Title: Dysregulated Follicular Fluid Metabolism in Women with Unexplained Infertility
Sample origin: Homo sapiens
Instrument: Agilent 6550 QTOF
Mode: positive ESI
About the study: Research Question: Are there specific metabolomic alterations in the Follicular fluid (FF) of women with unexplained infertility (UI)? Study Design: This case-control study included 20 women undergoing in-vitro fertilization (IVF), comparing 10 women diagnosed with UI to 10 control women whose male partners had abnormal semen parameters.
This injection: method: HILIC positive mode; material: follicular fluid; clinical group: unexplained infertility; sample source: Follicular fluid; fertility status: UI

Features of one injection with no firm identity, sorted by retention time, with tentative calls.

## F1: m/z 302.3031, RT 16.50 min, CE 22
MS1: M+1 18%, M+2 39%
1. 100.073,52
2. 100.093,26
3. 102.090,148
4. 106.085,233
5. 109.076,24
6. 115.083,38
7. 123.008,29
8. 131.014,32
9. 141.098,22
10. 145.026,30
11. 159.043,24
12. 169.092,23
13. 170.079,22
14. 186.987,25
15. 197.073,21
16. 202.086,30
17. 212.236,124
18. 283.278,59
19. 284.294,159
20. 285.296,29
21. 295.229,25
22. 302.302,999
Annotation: Composition C18H40NO2+; not identified further.

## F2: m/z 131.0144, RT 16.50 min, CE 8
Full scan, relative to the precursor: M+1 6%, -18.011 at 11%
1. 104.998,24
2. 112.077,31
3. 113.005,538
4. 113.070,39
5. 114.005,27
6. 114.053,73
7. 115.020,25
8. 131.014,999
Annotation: Precursor loses H2O to 113.005.

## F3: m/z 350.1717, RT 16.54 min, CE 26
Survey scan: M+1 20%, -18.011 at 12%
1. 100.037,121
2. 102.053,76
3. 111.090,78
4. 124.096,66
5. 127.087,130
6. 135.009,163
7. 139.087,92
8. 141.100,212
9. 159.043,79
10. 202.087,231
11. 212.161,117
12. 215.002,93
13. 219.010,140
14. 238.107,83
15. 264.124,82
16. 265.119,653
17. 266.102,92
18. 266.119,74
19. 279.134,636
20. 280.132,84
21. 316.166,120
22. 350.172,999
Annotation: Not annotated.

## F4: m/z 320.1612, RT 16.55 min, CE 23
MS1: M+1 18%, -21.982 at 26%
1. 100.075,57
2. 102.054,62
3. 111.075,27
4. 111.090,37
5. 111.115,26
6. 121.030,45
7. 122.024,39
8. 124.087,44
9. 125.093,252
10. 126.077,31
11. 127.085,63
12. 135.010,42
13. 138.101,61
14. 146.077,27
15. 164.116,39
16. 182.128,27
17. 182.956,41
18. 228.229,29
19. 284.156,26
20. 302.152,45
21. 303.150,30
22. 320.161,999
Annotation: Tentative formulas, best first: C13H26N3O4S+ (score 0.75, explains 62%). If right, neutral C13H25N3O4S, [M+H]+. Under C13H26N3O4S+: main product ions: 164.116 C9H14N3+, 138.101 C7H12N3+, 135.010 C4H7O3S+, 127.085 C6H11N2O+, 121.030 C4H9O2S+, 111.115 C8H15+, 111.090 C6H11N2+, 102.054 C4H8NO2+, 100.075 C5H10NO+.

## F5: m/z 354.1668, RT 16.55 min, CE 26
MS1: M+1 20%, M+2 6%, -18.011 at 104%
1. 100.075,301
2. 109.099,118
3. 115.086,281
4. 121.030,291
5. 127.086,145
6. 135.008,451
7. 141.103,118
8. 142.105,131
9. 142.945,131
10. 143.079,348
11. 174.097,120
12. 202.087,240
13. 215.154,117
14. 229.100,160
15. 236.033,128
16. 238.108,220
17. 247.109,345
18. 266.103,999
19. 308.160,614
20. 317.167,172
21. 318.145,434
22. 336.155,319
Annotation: Precursor loses H2O to 336.155, 2 H2O to 318.145, CH2O2 to 308.160. Low-mass fragments fit 100.075 C5H10NO+.

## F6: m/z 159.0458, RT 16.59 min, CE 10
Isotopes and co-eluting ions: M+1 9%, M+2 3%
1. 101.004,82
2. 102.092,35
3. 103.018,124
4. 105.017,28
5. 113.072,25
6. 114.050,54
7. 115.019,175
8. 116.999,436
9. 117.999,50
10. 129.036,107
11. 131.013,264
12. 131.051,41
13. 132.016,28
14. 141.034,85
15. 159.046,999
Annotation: Precursor loses H2O to 141.034, C2H4 to 131.013, CH2O to 129.036, C3H6 to 116.999.

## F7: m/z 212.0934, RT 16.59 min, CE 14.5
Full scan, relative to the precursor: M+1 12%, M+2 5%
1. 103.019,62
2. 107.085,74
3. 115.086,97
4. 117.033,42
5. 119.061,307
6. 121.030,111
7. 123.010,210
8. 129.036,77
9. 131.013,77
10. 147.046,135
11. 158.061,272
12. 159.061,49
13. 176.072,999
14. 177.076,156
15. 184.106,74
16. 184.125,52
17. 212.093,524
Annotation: Precursor loses 2 H2O to 176.072, 3 H2O to 158.061, C3H9NO2 to 121.030.

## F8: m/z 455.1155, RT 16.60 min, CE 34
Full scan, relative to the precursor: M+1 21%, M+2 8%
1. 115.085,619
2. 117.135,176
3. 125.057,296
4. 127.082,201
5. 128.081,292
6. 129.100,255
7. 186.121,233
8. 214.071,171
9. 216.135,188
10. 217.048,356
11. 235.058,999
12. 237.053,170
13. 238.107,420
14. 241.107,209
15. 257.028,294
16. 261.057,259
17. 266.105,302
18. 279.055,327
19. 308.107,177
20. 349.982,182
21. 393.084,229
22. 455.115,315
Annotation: Low-mass fragments fit 129.100 C6H13N2O+, 115.085 C5H11N2O+. Tentative formulas, best first: C13H23N6O10S+ (score 0.09, explains 79%).

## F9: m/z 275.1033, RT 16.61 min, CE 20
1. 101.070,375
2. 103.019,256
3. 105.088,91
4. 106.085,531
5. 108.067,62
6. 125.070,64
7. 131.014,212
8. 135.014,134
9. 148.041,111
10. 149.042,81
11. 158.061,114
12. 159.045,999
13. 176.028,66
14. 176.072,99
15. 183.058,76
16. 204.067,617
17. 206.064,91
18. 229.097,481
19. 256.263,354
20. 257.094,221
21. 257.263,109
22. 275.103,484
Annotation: Precursor loses CH2O2 to 229.097. Low-mass fragments fit 125.070 C6H9N2O+, 106.085 C4H12NO2+. Tentative formulas, best first: C11H19N2O4S+ (score 0.37, explains 42%).

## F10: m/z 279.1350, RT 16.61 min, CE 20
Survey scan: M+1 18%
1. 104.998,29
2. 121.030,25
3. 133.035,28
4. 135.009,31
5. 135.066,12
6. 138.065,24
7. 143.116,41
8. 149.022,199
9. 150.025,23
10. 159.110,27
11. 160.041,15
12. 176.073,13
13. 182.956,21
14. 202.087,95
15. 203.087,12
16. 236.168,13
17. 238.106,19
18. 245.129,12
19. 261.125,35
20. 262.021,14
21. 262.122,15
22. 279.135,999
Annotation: Precursor loses H2O to 261.125. Tentative formulas, best first: C11H23N2O4S+ (score 0.79, explains 50%). If right, neutral C11H22N2O4S, [M+H]+. Under C11H23N2O4S+: main product ions: 261.125 C11H21N2O3S+, 202.087 C9H16NO2S+, 176.073 C7H14NO2S+, 160.041 C6H10NO2S+, 149.022 C8H5O3+, 143.116 C7H15N2O+, 135.009 C4H7O3S+, 121.030 C4H9O2S+.

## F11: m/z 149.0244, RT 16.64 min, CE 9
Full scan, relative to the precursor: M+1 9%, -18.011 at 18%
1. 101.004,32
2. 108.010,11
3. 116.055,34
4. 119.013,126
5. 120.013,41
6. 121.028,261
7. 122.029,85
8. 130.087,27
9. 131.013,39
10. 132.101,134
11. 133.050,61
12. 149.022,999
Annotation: Precursor loses H2O to 131.013, CH2O to 119.013.

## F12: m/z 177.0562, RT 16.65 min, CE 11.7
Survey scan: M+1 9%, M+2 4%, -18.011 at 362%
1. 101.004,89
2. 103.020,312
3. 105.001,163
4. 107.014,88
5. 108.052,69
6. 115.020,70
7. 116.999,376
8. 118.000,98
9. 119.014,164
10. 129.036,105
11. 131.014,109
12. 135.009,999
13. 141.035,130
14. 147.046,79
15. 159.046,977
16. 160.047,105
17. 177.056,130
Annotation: Probably not a sample metabolite as such: aluminium adduct ion, AlC5H12NO4+. Estimated probability 0.73.

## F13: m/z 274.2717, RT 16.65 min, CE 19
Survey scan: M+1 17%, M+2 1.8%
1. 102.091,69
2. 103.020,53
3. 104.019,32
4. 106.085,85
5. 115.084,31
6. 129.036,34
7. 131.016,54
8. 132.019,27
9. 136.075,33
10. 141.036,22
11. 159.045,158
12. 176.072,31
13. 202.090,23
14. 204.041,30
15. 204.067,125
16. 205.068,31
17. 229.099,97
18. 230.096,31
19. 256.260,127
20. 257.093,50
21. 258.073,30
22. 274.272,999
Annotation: Likely formula C16H35NO2 ([M+H]+, ion C16H36NO2+).

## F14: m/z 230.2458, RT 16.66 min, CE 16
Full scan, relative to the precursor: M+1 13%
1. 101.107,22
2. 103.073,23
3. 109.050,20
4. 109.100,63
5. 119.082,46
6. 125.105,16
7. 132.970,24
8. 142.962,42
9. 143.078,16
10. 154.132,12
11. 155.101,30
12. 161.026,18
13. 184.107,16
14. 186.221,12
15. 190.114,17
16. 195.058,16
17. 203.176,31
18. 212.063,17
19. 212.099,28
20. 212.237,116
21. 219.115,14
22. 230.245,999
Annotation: Ion formula probably C14H32NO+. Possibly formed in the source.

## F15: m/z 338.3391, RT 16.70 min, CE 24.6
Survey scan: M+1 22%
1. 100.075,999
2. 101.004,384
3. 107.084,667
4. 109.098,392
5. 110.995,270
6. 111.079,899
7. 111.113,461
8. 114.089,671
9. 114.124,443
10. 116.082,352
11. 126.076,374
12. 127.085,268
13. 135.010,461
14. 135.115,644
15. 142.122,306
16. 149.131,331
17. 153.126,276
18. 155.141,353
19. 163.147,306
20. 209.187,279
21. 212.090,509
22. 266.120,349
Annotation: Ion formula probably C22H44NO+.

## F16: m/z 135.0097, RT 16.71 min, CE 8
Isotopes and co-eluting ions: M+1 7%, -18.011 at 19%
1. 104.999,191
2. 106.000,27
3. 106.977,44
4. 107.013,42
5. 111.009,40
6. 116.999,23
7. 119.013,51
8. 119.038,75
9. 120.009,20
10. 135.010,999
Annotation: Precursor loses H2O to 116.999, CH2O to 104.999.

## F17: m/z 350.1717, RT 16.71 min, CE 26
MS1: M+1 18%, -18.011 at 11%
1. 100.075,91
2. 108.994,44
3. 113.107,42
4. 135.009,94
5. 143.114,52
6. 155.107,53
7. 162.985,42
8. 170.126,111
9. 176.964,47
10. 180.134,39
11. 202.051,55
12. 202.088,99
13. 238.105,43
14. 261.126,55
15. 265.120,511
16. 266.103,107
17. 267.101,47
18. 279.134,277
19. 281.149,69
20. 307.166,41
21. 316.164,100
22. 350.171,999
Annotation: Low-mass fragments fit 100.075 C5H10NO+.

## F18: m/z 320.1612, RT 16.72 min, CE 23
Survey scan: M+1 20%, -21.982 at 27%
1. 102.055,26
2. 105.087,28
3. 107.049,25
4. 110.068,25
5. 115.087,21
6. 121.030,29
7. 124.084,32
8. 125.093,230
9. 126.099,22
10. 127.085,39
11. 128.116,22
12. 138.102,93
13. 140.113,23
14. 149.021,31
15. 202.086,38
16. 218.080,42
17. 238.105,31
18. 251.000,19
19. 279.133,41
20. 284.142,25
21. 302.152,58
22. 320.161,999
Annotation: Low-mass fragments fit 128.116 C6H14N3+, 127.085 C6H11N2O+.

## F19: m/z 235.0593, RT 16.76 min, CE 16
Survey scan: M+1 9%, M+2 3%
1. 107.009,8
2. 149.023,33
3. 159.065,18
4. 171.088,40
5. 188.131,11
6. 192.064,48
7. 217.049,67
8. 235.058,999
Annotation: Precursor loses H2O to 217.049. Low-mass fragments fit 159.065 C8H7N4+.

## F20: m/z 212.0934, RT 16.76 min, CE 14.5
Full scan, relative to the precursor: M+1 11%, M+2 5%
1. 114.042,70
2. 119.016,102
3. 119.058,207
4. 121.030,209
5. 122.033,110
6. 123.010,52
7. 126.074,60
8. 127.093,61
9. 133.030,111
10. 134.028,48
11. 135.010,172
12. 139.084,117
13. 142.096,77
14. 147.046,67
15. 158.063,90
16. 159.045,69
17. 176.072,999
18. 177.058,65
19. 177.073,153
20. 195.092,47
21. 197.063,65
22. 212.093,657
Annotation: Precursor loses 2 H2O to 176.072, C3H9NO2 to 121.030. Tentative formulas, best first: C7H18NO4S+ (score 0.40, explains 34%).

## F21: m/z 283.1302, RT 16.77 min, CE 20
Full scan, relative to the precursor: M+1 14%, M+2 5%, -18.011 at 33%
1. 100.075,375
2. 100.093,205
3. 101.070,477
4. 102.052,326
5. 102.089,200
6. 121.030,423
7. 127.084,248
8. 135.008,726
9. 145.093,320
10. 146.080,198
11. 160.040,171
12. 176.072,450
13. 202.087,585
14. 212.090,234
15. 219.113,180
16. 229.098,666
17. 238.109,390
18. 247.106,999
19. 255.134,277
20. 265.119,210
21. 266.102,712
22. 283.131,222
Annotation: Likely formula C10H22N2O5S ([M+H]+, ion C10H23N2O5S+).

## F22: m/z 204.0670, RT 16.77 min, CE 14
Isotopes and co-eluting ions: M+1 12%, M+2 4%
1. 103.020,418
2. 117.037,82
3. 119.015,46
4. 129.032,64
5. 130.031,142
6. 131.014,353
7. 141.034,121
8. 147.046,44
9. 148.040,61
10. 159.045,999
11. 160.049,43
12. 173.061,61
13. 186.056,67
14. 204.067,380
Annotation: Precursor loses CH3NO to 159.045.
